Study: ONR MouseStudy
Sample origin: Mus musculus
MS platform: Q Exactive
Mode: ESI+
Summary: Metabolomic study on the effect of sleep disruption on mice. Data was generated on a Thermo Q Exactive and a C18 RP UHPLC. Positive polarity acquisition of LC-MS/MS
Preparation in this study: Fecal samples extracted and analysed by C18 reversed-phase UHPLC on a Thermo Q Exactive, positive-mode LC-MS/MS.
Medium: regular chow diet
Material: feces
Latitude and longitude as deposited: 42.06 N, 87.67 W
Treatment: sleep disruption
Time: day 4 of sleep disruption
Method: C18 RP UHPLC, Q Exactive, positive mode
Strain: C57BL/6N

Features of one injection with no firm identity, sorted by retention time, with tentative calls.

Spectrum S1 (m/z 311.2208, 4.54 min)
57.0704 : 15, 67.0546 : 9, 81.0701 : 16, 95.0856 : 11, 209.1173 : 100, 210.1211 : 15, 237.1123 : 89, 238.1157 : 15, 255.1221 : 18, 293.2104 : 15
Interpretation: Precursor loses H2O to 293.2104. Tentative composition C18H31O4+. A better scan would help confirm this. Estimated probability 0.89.

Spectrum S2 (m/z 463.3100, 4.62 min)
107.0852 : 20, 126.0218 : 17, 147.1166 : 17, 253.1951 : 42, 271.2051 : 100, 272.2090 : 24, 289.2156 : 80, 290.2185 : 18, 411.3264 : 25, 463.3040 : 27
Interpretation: Low-mass fragments fit 147.1166 C11H15+, 107.0852 C8H11+. No formula scored well. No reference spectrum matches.

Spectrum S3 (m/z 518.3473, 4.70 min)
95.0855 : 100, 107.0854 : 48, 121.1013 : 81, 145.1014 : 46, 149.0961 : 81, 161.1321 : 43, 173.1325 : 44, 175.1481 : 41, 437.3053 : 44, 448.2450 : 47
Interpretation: Tentative composition C30H48NO6+. Estimated probability 0.78.

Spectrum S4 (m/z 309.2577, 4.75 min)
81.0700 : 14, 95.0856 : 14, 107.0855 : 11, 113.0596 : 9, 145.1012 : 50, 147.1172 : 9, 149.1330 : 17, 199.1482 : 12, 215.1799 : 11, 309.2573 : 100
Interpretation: Fragment formulas: 149.1330 C11H17+, 145.1012 C11H13+, 81.0700 C6H9+. Tentative composition C23H33+. Estimated probability 0.72.

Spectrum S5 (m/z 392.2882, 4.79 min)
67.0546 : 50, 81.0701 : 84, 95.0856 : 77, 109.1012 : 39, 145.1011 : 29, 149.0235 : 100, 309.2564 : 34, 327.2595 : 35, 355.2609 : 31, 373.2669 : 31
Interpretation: [M+H]+ of C24H38O4; probably 12-Ketolithocholic acid, CC(CCC(=O)O)C1CCC2C3CCC4CC(O)CCC4(C)C3CC(=O)C12C or a near isomer. The selected precursor is its M+1 isotope peak. Estimated probability 0.81.

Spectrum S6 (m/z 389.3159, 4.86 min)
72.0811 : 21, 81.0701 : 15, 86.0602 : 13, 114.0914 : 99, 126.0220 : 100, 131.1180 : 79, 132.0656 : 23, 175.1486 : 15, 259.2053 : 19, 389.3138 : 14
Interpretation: Tentative composition C24H41N2O2+. Estimated probability 0.56.

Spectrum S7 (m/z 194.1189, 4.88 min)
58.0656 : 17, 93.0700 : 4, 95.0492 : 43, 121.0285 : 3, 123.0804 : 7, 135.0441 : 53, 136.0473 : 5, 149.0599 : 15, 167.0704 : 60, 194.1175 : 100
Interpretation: Likely formula C11H15NO2 ([M+H]+, ion C11H16NO2+). Estimated probability 0.85.

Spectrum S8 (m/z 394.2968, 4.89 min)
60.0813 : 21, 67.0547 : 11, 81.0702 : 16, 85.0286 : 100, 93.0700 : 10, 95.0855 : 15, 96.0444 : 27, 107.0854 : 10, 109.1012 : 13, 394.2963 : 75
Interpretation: Tentative composition C23H40NO4+. Estimated probability 0.80.

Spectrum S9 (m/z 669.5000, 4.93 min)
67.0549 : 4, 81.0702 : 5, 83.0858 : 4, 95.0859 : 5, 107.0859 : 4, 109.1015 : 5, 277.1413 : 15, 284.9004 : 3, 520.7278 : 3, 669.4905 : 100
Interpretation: Low-mass fragments fit 109.1015 C8H13+, 107.0859 C8H11+, 95.0859 C7H11+, 81.0702 C6H9+, 67.0549 C5H7+. No formula scored well. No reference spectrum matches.

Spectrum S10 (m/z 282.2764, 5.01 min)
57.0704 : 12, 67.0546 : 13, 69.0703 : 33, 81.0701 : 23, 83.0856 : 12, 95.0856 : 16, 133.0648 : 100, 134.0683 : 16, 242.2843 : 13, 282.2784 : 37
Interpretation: Likely formula C18H35NO ([M+H]+, ion C18H36NO+). Estimated probability 0.75.

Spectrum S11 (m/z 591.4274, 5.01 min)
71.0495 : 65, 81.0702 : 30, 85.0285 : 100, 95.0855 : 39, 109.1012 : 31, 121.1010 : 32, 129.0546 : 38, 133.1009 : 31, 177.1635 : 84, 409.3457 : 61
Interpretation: Low-mass fragments fit 133.1009 C10H13+, 121.1010 C9H13+, 109.1012 C8H13+, 95.0855 C7H11+, 85.0285 C4H5O2+. Candidate ion formulas, none certain: C35H59O7+ 0.39. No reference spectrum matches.

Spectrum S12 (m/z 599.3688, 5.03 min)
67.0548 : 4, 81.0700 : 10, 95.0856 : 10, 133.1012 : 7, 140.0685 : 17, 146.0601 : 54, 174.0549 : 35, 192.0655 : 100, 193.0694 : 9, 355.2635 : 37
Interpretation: Tentative composition C34H51N2O7+. Estimated probability 0.56.
Structure candidates for C34H47NO7 [M+NH4]+, most likely first: 17% CC(CCC(=O)O)C1CCC2C3C(O)CC4CC(OC(=O)CC5C(=O)Nc6ccccc65)CCC4(C)C3CC(O)C12C (in silico); 83% other

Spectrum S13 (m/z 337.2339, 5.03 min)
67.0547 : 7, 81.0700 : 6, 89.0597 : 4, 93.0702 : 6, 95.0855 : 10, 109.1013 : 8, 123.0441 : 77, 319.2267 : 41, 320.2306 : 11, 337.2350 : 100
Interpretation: Likely formula C20H32O4 ([M+H]+, ion C20H33O4+). Estimated probability 0.71.

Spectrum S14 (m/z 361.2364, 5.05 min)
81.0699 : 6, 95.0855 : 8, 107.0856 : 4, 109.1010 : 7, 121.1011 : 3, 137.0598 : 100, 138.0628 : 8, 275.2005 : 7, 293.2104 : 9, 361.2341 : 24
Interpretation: Main product ions: 293.2104 C18H29O3+, 137.0598 C8H9O2+. Tentative composition C22H33O4+. Estimated probability 0.82.

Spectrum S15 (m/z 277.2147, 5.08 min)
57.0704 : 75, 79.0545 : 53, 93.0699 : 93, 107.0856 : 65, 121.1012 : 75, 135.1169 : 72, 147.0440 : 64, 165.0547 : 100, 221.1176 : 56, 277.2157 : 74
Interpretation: Tentative composition C16H30NaO2+. Another ion of the same compound would help confirm this. Estimated probability 0.87.

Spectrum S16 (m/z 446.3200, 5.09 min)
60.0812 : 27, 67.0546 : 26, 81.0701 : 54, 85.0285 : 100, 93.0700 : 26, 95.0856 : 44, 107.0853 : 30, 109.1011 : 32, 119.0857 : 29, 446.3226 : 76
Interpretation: Low-mass fragments fit 109.1011 C8H13+, 107.0853 C8H11+, 95.0856 C7H11+, 85.0285 C4H5O2+, 81.0701 C6H9+. No formula scored well. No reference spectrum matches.

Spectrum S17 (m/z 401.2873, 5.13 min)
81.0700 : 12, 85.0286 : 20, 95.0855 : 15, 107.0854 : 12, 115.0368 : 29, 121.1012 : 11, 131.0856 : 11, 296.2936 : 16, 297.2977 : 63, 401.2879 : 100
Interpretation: Low-mass fragments fit 121.1012 C9H13+, 107.0854 C8H11+, 95.0855 C7H11+, 85.0286 C4H5O2+, 81.0700 C6H9+. No formula scored well. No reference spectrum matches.

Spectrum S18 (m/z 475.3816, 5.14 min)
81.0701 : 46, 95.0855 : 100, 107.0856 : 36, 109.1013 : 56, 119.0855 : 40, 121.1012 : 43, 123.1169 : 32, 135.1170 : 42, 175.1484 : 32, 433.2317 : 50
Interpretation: Assigned ions: 135.1170 C10H15+, 121.1012 C9H13+, 119.0855 C9H11+, 109.1013 C8H13+, 95.0855 C7H11+, 81.0701 C6H9+. Likely formula C30H50O4 ([M+H]+, ion C30H51O4+). Likely class: Prenol lipids. Estimated probability 0.77.

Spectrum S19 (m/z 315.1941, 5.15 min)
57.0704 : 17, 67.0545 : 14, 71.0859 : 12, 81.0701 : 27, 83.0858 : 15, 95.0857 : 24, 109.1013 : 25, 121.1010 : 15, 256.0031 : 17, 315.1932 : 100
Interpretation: Tentative composition C18H28NaO3+. Another ion of the same compound would help confirm this. Estimated probability 0.70.

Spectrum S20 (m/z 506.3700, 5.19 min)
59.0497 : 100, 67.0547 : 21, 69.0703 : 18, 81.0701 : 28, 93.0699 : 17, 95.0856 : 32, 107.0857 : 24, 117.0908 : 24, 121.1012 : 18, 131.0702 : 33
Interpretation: Tentative composition C24H53NNaO8+. Another ion of the same compound would help confirm this. Estimated probability 0.74.

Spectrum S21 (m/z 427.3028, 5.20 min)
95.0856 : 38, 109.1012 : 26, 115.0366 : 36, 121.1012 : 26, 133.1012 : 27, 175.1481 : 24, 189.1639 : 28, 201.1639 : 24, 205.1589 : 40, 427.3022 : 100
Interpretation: Main product ions: 205.1589 C14H21O+, 189.1639 C14H21+, 133.1012 C10H13+, 115.0366 C3H8NaO3+, 109.1012 C8H13+, 95.0856 C7H11+. Tentative composition C22H44NaO6+. Estimated probability 0.59.

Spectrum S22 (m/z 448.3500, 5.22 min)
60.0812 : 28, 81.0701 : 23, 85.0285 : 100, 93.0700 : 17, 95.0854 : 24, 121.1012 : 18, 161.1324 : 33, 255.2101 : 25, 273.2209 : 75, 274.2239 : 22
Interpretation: Low-mass fragments fit 161.1324 C12H17+, 95.0854 C7H11+, 85.0285 C4H5O2+, 81.0701 C6H9+, 60.0812 C3H10N+. No formula scored well. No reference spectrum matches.

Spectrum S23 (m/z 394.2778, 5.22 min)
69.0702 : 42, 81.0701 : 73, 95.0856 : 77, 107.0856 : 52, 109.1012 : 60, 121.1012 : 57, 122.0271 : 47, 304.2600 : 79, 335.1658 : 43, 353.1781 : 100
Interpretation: Composition C23H40NO2S+; not identified further. Likely class: Prenol lipids. Estimated probability 1.00.

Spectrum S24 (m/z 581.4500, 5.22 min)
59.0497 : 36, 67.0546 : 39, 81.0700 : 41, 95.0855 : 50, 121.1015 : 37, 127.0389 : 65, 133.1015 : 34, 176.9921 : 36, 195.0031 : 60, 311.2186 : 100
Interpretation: Low-mass fragments fit 121.1015 C9H13+, 95.0855 C7H11+, 81.0700 C6H9+, 67.0546 C5H7+, 59.0497 C3H7O+. No formula scored well. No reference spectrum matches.

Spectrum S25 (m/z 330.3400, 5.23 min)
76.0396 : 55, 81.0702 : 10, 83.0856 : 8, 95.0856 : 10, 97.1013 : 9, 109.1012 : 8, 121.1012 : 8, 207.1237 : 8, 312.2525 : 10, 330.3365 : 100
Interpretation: Low-mass fragments fit 109.1012 C8H13+, 97.1013 C7H13+, 95.0856 C7H11+, 81.0702 C6H9+, 76.0396 C2H6NO2+. No formula scored well. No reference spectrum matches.

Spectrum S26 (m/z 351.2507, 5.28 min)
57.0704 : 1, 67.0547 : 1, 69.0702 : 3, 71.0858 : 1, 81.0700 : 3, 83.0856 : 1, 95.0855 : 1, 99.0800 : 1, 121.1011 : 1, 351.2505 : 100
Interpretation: Tentative composition C21H35O4+. Estimated probability 0.66.

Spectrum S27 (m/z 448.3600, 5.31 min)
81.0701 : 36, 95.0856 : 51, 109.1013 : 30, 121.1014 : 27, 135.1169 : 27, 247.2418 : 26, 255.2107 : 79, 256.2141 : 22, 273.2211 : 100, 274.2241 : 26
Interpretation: Tentative composition C24H50NO6+. A better scan would help confirm this. Estimated probability 0.72.
Structure candidates for C24H46O6 [M+NH4]+, most likely first: 18% Diglyceryl monooleate, CCCCCCCCC=CCCCCCCCC(=O)OCC(O)COCC(O)CO; 5% [2-(2,3-dihydroxypropoxy)-3-hydroxypropyl] octadec-9-enoate, CCCCCCCCC=CCCCCCCCC(=O)OCC(CO)OCC(O)CO; 4% CCCCCCCCC=CCCCCCCCC(=O)OC(CO)COCC(O)CO; 73% other

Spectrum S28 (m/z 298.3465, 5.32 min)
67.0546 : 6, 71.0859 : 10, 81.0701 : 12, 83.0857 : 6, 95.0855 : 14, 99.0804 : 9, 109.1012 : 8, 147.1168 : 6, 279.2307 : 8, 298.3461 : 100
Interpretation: Candidate ion formulas, none certain: C20H44N+ 0.60. Top candidate: [M+H]+ of C20H43N. If C20H44N+: peaks explained: 83.0857 C6H11+, 71.0859 C5H11+. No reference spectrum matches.

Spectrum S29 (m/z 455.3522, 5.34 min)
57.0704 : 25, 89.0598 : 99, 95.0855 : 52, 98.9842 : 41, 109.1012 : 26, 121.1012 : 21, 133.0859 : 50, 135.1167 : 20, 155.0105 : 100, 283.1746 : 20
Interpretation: Composition C30H47O3+; not identified further. Estimated probability 0.98.

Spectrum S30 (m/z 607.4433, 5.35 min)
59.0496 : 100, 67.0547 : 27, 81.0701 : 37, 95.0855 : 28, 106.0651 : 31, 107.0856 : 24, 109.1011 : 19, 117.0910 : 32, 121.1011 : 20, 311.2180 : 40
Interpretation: Low-mass fragments fit 106.0651 C7H8N+, 95.0855 C7H11+, 81.0701 C6H9+, 67.0547 C5H7+, 59.0496 C3H7O+. No formula scored well. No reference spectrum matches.
